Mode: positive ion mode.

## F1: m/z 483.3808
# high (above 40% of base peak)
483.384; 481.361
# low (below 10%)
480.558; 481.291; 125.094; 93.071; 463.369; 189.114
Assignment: Ion formula probably C30H52NaO3+. A better scan would help confirm this. Observed at 518 s.

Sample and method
Source: Homo sapiens
Acquired on: maXis
Preparation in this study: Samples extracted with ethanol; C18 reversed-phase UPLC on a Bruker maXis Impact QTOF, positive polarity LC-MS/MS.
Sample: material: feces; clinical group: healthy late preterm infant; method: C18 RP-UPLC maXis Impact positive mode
